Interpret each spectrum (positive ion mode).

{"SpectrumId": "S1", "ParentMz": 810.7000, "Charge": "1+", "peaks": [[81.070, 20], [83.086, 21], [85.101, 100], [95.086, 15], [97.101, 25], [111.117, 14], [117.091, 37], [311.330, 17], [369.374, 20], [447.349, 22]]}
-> Ion C45H96NO10+, likely [M+NH4]+ of C45H92O10; structure open. It comes off at 9.5 min.
Ranked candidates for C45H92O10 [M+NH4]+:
- CCCCCCCCCCCCCCCCCCOCC(C)OCC(C)OCC(C)OCC(C)OCC(C)OCC(C)OCC(C)OCC(C)OCC(C)O (in silico): 0.15
- CCCCCCCCCCCCCCCCCCOC(C)COC(C)COC(C)COC(C)COC(C)COC(C)COC(C)COC(C)COC(C)CO: 0.08
- something else: 0.77

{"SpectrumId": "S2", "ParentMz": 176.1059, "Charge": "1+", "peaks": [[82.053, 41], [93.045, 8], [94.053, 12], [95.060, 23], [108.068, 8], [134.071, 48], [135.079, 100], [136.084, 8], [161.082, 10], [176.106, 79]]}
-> Formula: undetermined. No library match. It comes off at 9.6 min.

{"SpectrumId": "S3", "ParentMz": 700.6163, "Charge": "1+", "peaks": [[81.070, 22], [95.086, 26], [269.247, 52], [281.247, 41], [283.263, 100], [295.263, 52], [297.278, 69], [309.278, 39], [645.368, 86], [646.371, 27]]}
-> Small ions: 95.086 C7H11+, 81.070 C6H9+. Formula: undetermined. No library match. It comes off at 9.5 min.

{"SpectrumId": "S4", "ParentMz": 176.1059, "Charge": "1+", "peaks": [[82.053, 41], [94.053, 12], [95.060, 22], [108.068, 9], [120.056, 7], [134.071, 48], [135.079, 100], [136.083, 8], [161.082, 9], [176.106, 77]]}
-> Formula: undetermined. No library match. It comes off at 9.5 min.

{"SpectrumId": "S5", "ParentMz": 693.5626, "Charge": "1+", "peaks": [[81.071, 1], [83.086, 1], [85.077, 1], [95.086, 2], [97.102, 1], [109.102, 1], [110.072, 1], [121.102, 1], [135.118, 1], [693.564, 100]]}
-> Ion C40H78NaO7+, likely [M+Na]+ of C40H78O7; structure open. Another ion of the same compound would help confirm this. It comes off at 9.9 min.

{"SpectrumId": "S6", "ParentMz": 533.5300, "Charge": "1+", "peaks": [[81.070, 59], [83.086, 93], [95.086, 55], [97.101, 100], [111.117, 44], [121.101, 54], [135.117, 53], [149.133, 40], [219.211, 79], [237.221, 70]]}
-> Ion C36H69O2+, likely [M+H]+ of C36H68O2; structure open. Likely class: Fatty Acyls. It comes off at 9.6 min.
Ranked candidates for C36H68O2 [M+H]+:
- [(Z)-icos-8-enyl] (Z)-hexadec-6-enoate, CCCCCCCCCC=CCCCCC(=O)OCCCCCCCC=CCCCCCCCCCCC: 0.44
- something else: 0.56

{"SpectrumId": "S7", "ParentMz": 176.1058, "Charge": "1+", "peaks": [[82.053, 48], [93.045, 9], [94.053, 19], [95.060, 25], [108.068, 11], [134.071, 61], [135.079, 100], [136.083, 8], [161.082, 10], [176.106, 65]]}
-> Formula: undetermined. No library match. It comes off at 9.9 min.

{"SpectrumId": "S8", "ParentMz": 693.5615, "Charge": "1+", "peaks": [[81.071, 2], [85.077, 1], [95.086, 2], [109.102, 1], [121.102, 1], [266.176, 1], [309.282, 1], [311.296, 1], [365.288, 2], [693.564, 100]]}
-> Ion C40H78NaO7+, likely [M+Na]+ of C40H78O7; structure open. Likely class: Glycerolipids. Another ion of the same compound would help confirm this. It comes off at 9.7 min.

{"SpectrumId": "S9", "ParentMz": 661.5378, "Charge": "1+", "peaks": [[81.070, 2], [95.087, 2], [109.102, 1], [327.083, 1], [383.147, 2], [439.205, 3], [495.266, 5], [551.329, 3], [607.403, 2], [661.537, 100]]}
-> Best ion formula, uncertain: C39H74NaO6+. This spectrum alone may not be enough to confirm it. It comes off at 9.7 min.

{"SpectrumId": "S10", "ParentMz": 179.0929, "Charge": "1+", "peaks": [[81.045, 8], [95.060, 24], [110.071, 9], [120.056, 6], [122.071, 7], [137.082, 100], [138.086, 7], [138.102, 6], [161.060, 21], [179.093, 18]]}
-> Precursor loses C2H2O to 137.082. Fragments: 137.082 C6H9N4+, 110.071 C5H8N3+, 95.060 C5H7N2+. Ion C8H11N4O+, likely [M+H]+ of C8H10N4O; structure open. It comes off at 9.6 min.

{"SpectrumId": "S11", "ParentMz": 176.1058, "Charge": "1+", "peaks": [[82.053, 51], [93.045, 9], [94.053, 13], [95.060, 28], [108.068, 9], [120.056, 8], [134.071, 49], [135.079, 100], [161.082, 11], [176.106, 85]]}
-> Formula: undetermined. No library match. It comes off at 9.7 min.

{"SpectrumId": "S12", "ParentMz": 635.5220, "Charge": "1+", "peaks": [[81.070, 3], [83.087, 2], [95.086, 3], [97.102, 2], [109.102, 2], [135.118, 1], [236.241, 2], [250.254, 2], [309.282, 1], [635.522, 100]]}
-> Small ions: 97.102 C7H13+, 95.086 C7H11+, 83.087 C6H11+, 81.070 C6H9+. Formula: undetermined. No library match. It comes off at 9.5 min.

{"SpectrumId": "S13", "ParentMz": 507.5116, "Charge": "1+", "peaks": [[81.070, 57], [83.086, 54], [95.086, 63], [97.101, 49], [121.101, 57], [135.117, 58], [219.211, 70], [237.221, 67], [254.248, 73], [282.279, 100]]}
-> Main product ions: 237.221 C16H29O+, 219.211 C16H27+, 97.101 C7H13+, 95.086 C7H11+, 83.086 C6H11+, 81.070 C6H9+. Ion C34H67O2+, likely [M+H]+ of C34H66O2; structure open. It comes off at 9.6 min.
Ranked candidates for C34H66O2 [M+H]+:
- CCCCCCCCC=CCCCCCC(=O)OCCCCCCCCCCCCCCCCCC (in silico): 0.13
- something else: 0.87

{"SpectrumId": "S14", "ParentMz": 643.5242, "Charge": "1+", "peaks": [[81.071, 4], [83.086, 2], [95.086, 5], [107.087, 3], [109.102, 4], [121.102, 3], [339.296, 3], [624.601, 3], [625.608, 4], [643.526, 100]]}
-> Best ion formula, uncertain: C39H72NaO5+. Likely class: Glycerolipids. It comes off at 9.8 min.

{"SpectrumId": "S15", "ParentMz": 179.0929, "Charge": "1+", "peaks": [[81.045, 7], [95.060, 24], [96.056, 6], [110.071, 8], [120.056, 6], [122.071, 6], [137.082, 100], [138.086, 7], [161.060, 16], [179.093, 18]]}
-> Precursor loses C2H2O to 137.082. Ion C8H11N4O+, likely [M+H]+ of C8H10N4O; structure open. It comes off at 9.5 min.

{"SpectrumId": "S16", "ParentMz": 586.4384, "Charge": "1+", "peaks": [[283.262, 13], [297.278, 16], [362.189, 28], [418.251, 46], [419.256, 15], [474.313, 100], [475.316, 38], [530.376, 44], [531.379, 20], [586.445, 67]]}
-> Precursor loses C4H8 to 530.376. Formula: undetermined. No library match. It comes off at 9.6 min.

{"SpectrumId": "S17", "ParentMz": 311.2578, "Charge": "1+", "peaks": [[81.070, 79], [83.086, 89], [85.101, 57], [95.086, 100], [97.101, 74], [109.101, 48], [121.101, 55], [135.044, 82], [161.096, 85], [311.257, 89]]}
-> Fragments: 95.086 C7H11+, 83.086 C6H11+. Likely the lipid MG 16:1 (C19H36O4, [M+H-H2O]+). It comes off at 9.6 min.

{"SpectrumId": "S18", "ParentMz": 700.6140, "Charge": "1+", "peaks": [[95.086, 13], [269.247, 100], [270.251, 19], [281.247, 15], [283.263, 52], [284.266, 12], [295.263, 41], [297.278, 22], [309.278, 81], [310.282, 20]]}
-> Small ions: 95.086 C7H11+. Formula: undetermined. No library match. It comes off at 9.4 min.

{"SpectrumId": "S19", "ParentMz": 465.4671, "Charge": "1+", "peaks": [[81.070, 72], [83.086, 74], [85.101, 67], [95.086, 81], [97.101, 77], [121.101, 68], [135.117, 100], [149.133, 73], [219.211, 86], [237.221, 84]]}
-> Formula candidates: C31H61O2+, score 0.76. If C31H61O2+: fragment formulas: 237.221 C16H29O+, 219.211 C16H27+, 95.086 C7H11+. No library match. It comes off at 9.8 min.

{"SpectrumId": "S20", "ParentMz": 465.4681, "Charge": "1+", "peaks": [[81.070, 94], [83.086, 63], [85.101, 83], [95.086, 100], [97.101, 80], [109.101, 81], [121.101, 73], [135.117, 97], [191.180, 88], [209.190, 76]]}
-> Small ions: 109.101 C8H13+, 97.101 C7H13+, 95.086 C7H11+, 85.101 C6H13+, 83.086 C6H11+, 81.070 C6H9+. Formula candidates: C31H61O2+, score 0.46. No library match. It comes off at 9.5 min.

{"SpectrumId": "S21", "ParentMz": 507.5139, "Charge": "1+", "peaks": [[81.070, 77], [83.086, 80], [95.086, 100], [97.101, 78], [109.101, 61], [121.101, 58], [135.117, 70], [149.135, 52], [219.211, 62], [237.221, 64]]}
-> Ion C34H67O2+, likely [M+H]+ of C34H66O2; structure open. It comes off at 9.5 min.
Ranked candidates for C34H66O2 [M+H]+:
- CCCCCCCCC=CCCCCCC(=O)OCCCCCCCCCCCCCCCCCC (in silico): 0.13
- something else: 0.87

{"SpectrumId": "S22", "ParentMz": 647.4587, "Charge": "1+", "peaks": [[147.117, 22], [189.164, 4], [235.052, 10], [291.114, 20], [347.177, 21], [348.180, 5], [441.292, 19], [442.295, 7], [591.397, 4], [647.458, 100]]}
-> Precursor loses C4H8 to 591.397. [M+H]+ of C42H63O3P; best candidate, uncertain: Irgafos 168, CC(C)(C)c1ccc(OP(Oc2ccc(C(C)(C)C)cc2C(C)(C)C)Oc2ccc(C(C)(C)C)cc2C(C)(C)C)c(C(C)(C)C)c1. Likely class: Benzene and substituted derivatives. It comes off at 9.8 min.
Ranked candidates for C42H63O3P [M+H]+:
- Irgafos 168, CC(C)(C)c1ccc(OP(Oc2ccc(C(C)(C)C)cc2C(C)(C)C)Oc2ccc(C(C)(C)C)cc2C(C)(C)C)c(C(C)(C)C)c1: 0.60
- tris(3,5-ditert-butylphenyl) phosphite, CC(C)(C)c1cc(OP(Oc2cc(C(C)(C)C)cc(C(C)(C)C)c2)Oc2cc(C(C)(C)C)cc(C(C)(C)C)c2)cc(C(C)(C)C)c1: 0.04
- something else: 0.36

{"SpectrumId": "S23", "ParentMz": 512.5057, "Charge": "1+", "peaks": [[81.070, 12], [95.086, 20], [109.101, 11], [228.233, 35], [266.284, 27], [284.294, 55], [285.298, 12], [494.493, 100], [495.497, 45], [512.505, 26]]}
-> Precursor loses H2O to 494.493. A weak lead: Cer 32:0;O2, C32H65NO3, [M+H]+. It comes off at 9.6 min.

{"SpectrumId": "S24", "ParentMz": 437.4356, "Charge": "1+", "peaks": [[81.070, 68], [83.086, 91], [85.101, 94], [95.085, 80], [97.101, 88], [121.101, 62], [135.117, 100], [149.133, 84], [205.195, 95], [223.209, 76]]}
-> Small ions: 149.133 C11H17+, 97.101 C7H13+, 95.085 C7H11+, 85.101 C6H13+, 83.086 C6H11+, 81.070 C6H9+. Formula candidates: C29H57O2+, score 0.48. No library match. It comes off at 9.8 min.

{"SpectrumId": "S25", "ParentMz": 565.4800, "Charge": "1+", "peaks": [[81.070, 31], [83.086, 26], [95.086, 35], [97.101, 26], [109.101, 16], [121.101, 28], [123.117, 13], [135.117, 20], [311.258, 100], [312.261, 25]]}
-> Main product ions: 311.258 C19H35O3+, 95.086 C7H11+. Ion C35H65O5+, likely [M+H]+ of C35H64O5; structure open. Likely class: Glycerolipids. It comes off at 10.0 min.

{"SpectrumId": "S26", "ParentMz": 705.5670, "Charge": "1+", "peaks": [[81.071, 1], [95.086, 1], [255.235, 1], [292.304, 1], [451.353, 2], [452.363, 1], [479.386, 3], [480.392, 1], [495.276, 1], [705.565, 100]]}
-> Small ions: 95.086 C7H11+, 81.071 C6H9+. Formula: undetermined. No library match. It comes off at 9.6 min.

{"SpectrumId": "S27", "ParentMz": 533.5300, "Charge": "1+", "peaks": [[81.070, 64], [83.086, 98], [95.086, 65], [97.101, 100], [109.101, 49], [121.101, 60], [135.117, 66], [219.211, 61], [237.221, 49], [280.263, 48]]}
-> Assigned ions: 97.101 C7H13+, 95.086 C7H11+, 83.086 C6H11+. Ion C36H69O2+, likely [M+H]+ of C36H68O2; structure open. Likely class: Fatty Acyls. It comes off at 9.7 min.
Ranked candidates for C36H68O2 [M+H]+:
- [(Z)-icos-8-enyl] (Z)-hexadec-6-enoate, CCCCCCCCCC=CCCCCC(=O)OCCCCCCCC=CCCCCCCCCCCC: 0.44
- something else: 0.56

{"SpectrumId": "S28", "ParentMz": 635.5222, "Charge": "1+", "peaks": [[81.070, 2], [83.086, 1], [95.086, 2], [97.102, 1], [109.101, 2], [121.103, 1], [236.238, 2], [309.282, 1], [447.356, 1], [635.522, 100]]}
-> Ion C37H72NaO6+, likely [M+Na]+ of C37H72O6; structure open. Another ion of the same compound would help confirm this. It comes off at 9.6 min.

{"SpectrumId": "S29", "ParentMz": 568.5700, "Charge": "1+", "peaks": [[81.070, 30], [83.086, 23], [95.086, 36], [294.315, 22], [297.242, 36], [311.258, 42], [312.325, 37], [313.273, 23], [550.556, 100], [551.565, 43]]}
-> Small ions: 95.086 C7H11+, 83.086 C6H11+, 81.070 C6H9+. Formula candidates: C36H74NO3+, score 0.82. Top candidate: [M+H]+ of C36H73NO3. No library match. It comes off at 9.7 min.

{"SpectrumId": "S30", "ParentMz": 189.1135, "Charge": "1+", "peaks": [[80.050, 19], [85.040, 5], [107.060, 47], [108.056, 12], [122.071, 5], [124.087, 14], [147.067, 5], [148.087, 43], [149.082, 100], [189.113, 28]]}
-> Best ion formula, uncertain: C10H13N4+. It comes off at 9.5 min.

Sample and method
Listed for the study as a whole: Homo sapiens, Propionibacterium acnes
MS platform: Q Exactive
Preparation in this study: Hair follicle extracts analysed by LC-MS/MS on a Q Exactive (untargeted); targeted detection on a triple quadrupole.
Study: hair follicles propimycin detection
MassIVE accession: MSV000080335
